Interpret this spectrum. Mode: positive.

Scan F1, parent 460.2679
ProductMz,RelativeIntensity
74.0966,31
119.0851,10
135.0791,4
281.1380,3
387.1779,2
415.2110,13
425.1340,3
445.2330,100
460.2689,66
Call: Losses from the precursor: C2H7N to 415.2110. By mass alone: 119.0851 C9H11+, 74.0966 C4H12N+. Retention time: 0.5 min.

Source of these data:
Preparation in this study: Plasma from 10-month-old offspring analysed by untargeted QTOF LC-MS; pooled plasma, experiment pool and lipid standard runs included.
Material: lipid standards
Run type: standard
Study: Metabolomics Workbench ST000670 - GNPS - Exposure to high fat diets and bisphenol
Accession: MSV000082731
